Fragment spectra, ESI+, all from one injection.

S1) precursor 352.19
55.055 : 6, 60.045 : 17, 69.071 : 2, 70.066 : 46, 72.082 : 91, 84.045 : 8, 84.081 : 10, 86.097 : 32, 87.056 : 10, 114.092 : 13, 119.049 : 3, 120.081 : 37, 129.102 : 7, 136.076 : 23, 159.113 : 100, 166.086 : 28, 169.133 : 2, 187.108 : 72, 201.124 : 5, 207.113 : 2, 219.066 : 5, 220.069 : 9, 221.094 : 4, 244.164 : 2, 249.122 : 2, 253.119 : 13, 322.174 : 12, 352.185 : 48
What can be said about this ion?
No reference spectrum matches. Formula: undetermined. By mass alone: 159.113 C7H15N2O2+, 136.076 C8H10NO+, 129.102 C6H13N2O+, 120.081 C8H10N+, 114.092 C6H12NO+, 86.097 C5H12N+, 84.045 C4H6NO+. Commonly read as 136.076 (tyrosine immonium), 120.081 (phenylalanine immonium), 86.097 (leucine or isoleucine immonium), though other structures fit. It comes off at 119 s.

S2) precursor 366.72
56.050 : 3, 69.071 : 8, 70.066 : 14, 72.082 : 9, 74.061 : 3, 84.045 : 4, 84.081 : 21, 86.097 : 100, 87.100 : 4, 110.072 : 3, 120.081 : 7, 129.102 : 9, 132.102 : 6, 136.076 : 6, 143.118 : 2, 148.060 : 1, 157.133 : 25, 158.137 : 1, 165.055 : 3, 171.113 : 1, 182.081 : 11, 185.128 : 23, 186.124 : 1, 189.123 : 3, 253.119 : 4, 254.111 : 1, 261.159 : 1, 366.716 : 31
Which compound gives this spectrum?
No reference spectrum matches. Formula: undetermined. By mass alone: 157.133 C8H17N2O+, 136.076 C8H10NO+, 132.102 C6H14NO2+, 129.102 C6H13N2O+, 120.081 C8H10N+, 86.097 C5H12N+, 84.081 C5H10N+. Commonly read as 86.097 (leucine or isoleucine immonium), 84.081 (lysine or pipecolate immonium), though other structures fit. It comes off at 107 s.

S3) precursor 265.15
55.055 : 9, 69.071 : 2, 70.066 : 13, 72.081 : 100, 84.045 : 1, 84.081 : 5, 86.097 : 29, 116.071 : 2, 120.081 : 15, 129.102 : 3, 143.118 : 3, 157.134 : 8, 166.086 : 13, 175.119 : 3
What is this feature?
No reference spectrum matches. Formula: undetermined. By mass alone: 120.081 C8H10N+, 86.097 C5H12N+. Commonly read as 86.097 (leucine or isoleucine immonium), though other structures fit. It comes off at 105 s.

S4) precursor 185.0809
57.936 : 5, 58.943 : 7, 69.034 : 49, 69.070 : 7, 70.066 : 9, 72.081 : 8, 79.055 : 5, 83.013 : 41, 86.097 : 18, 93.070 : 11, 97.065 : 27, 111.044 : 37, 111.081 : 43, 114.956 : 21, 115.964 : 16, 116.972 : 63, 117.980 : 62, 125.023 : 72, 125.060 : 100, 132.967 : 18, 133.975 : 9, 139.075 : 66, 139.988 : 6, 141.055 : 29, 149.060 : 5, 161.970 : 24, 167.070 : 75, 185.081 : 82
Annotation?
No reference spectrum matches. Formula: undetermined. By mass alone: 141.055 C7H9O3+, 125.060 C7H9O2+, 125.023 C6H5O3+, 111.081 C7H11O+, 111.044 C6H7O2+, 97.065 C6H9O+, 93.070 C7H9+, 83.013 C4H3O2+, 79.055 C6H7+, 69.070 C5H9+. It comes off at 91 s.

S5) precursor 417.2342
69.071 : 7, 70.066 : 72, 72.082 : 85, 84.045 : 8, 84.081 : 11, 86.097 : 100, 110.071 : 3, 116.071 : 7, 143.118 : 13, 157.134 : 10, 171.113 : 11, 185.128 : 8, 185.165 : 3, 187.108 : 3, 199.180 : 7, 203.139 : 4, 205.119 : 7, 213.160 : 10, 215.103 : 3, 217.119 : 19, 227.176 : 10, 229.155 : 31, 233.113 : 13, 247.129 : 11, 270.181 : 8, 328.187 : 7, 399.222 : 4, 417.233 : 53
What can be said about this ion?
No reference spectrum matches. Formula: undetermined. By mass alone: 171.113 C8H15N2O2+, 157.134 C8H17N2O+, 143.118 C7H15N2O+, 116.071 C5H10NO2+, 86.097 C5H12N+, 84.081 C5H10N+, 84.045 C4H6NO+. Commonly read as 86.097 (leucine or isoleucine immonium), though other structures fit. It comes off at 101 s.

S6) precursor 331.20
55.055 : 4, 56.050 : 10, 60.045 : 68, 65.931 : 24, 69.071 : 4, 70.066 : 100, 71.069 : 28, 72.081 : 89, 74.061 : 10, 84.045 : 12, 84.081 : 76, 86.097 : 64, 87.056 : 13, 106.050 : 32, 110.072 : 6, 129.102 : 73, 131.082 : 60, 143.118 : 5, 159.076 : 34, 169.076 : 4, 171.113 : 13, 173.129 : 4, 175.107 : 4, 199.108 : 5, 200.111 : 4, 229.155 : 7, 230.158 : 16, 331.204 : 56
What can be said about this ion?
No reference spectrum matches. Formula: undetermined. By mass alone: 171.113 C8H15N2O2+, 159.076 C6H11N2O3+, 143.118 C7H15N2O+, 131.082 C5H11N2O2+, 129.102 C6H13N2O+, 110.072 C5H8N3+, 106.050 C3H8NO3+, 87.056 C3H7N2O+, 86.097 C5H12N+, 84.081 C5H10N+, 84.045 C4H6NO+. Commonly read as 86.097 (leucine or isoleucine immonium), 84.081 (lysine or pipecolate immonium), though other structures fit. It comes off at 97 s.

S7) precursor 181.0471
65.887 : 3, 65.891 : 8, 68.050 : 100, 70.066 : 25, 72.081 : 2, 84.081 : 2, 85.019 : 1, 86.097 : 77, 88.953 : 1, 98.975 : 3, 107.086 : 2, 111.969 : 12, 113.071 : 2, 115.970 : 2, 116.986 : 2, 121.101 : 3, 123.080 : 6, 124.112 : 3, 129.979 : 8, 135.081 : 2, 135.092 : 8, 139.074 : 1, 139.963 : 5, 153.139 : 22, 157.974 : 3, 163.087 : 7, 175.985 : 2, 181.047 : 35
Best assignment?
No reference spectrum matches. Formula: undetermined. It comes off at 108 s.

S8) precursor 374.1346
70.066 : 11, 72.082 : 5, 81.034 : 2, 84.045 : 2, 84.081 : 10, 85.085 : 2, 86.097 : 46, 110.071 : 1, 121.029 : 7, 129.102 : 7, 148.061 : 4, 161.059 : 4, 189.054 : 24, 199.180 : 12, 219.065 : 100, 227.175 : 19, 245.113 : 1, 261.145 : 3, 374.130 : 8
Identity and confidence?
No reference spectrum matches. Formula: undetermined. By mass alone: 129.102 C6H13N2O+, 86.097 C5H12N+, 84.081 C5H10N+. Commonly read as 86.097 (leucine or isoleucine immonium), though other structures fit. It comes off at 103 s.

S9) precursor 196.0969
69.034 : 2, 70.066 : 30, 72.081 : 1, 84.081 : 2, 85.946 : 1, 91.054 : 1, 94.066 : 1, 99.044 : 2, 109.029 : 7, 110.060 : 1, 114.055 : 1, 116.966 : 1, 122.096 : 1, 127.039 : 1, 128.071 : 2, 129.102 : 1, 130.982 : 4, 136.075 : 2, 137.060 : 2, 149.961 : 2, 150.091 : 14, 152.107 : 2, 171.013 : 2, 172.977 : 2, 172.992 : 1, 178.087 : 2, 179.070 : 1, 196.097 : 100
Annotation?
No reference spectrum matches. Formula: undetermined. By mass alone: 152.107 C9H14NO+, 150.091 C9H12NO+, 128.071 C6H10NO2+, 109.029 C6H5O2+, 99.044 C5H7O2+, 84.081 C5H10N+. It comes off at 100 s.

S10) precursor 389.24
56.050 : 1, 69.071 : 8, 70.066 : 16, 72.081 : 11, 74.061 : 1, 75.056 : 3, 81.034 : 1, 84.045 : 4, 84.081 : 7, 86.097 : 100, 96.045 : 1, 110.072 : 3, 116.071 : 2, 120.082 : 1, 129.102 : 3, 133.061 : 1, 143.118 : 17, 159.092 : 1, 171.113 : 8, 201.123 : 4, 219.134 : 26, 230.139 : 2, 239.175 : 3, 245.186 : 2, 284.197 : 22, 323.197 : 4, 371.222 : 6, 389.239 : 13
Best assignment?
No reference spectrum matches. Formula: undetermined. By mass alone: 171.113 C8H15N2O2+, 86.097 C5H12N+, 84.081 C5H10N+. Commonly read as 86.097 (leucine or isoleucine immonium), though other structures fit. It comes off at 110 s.

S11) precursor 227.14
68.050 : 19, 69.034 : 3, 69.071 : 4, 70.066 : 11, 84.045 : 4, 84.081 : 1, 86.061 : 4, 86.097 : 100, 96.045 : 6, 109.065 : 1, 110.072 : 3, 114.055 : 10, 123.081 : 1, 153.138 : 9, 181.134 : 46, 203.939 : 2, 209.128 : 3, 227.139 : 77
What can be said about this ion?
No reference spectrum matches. Formula: undetermined. By mass alone: 114.055 C5H8NO2+, 96.045 C5H6NO+, 86.097 C5H12N+. Commonly read as 86.097 (leucine or isoleucine immonium), though other structures fit. It comes off at 108 s.

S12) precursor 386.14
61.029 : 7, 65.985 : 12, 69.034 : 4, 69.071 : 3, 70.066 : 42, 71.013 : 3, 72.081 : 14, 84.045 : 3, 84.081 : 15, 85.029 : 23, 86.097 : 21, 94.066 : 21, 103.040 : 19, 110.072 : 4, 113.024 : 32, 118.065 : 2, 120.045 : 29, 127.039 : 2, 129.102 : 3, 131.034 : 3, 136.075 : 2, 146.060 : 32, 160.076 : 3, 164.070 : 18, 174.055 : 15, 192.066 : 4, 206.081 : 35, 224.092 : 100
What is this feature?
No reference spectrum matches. Formula: undetermined. By mass alone: 146.060 C9H8NO+, 113.024 C5H5O3+, 103.040 C4H7O3+, 94.066 C6H8N+, 86.097 C5H12N+, 85.029 C4H5O2+, 84.081 C5H10N+. Commonly read as 86.097 (leucine or isoleucine immonium), though other structures fit. It comes off at 114 s.

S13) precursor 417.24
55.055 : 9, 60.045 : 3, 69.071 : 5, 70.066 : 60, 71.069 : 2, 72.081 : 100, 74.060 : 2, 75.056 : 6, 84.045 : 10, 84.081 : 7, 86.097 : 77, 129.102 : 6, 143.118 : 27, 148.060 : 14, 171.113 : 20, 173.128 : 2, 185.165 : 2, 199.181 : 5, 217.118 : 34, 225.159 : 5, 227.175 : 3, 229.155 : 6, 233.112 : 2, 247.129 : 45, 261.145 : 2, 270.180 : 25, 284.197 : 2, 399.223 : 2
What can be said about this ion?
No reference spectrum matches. Formula: undetermined. By mass alone: 171.113 C8H15N2O2+, 143.118 C7H15N2O+, 129.102 C6H13N2O+, 86.097 C5H12N+, 84.081 C5H10N+, 84.045 C4H6NO+, 75.056 C2H7N2O+. Commonly read as 86.097 (leucine or isoleucine immonium), though other structures fit. It comes off at 99 s.

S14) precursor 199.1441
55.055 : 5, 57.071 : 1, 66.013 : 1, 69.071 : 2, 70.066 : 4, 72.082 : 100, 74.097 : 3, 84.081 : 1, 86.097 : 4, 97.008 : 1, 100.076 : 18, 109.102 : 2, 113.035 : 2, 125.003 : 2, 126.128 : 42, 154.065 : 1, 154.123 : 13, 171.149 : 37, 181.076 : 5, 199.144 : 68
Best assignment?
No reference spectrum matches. Formula: undetermined. By mass alone: 171.149 C9H19N2O+, 154.123 C9H16NO+, 126.128 C8H16N+, 100.076 C5H10NO+. It comes off at 119 s.

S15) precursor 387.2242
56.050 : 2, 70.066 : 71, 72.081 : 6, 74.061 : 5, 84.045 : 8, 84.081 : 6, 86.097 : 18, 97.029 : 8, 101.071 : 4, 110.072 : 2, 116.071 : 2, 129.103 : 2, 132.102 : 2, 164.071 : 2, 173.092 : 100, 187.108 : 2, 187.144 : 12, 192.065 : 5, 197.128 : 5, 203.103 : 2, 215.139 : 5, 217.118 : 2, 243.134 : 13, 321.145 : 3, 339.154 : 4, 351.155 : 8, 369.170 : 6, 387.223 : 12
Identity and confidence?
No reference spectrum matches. Formula: undetermined. By mass alone: 173.092 C7H13N2O3+, 97.029 C5H5O2+, 86.097 C5H12N+, 84.081 C5H10N+, 74.061 C3H8NO+. Commonly read as 86.097 (leucine or isoleucine immonium), though other structures fit. It comes off at 92 s.

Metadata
Organism or sample type: Botrytis cinerea
Acquired on: Q Exactive Plus
Preparation in this study: Fungal cultures extracted; UHPLC-HRMS with data-dependent MS2 on a Q Exactive Plus, C18 column.
Sample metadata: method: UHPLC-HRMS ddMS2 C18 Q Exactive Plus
Study: environmental fungi dataset 01
MassIVE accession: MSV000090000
